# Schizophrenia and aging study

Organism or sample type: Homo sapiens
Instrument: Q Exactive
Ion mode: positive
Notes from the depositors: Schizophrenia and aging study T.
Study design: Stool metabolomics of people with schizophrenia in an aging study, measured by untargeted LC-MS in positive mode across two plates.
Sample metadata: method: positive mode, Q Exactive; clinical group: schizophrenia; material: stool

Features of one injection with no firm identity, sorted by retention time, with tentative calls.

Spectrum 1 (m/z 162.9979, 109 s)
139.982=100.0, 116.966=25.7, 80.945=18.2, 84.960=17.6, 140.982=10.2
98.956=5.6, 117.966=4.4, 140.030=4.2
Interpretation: Reads as inorganic or metal-containing ion.

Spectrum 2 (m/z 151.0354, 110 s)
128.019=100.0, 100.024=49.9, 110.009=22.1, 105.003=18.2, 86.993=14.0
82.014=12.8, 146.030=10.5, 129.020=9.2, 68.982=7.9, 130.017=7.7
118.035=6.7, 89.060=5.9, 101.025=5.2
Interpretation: Likely magnesium adduct ion: MgC5H7N2O2+.

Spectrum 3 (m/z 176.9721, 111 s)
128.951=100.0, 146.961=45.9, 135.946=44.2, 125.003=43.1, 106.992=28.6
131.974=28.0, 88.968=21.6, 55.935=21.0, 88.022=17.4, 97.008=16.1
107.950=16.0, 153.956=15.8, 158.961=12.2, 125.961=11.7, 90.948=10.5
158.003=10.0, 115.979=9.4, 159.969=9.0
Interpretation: Reads as inorganic or metal-containing ion.

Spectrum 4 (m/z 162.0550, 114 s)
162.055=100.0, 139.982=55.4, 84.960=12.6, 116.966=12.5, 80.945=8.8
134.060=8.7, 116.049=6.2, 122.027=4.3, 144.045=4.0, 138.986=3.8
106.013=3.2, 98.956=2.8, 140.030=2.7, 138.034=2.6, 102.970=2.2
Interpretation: Likely magnesium adduct ion: MgC3H12N3OS+.

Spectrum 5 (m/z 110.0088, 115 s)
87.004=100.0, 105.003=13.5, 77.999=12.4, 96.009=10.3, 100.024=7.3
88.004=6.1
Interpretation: Likely magnesium adduct ion: MgC3H4NO2+.

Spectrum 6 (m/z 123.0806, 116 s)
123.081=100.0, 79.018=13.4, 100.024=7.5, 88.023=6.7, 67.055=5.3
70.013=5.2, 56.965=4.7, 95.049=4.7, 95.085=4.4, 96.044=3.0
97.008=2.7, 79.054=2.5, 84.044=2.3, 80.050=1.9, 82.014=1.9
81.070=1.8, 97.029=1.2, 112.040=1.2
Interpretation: Ion C8H11O+, likely [M+H]+ of C8H10O; structure open.

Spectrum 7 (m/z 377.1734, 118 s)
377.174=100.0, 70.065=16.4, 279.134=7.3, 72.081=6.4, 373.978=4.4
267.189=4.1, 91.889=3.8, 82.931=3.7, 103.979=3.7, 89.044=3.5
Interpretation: Formula candidates: C16H29N2O6S+ 0.19. Small ions: 72.081 C4H10N+, 70.065 C4H8N+.

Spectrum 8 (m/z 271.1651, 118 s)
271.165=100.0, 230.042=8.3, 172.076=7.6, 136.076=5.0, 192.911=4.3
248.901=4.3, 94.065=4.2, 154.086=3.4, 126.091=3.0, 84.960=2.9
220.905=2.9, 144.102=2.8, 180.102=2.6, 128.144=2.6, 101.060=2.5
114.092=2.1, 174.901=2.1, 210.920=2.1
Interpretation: Tentative composition C13H23N2O4+. A better scan would help confirm this.
Assigned peaks: 94.065: C6H8N+ (loss of C7H15NO4); 101.060: C5H9O2+ (loss of C8H14N2O2); 114.092: C6H12NO+ (loss of C7H11NO3); 126.091: C7H12NO+ (loss of C6H11NO3); 128.144: C8H18N+ (loss of C5H5NO4); 136.076: C8H10NO+ (loss of C5H13NO3); 144.102: C7H14NO2+ (loss of C6H9NO2); 154.086: C8H12NO2+ (loss of C5H11NO2); 172.076: C11H10NO+ (loss of C2H13NO3); 180.102: C10H14NO2+ (loss of C3H9NO2); 271.165: precursor
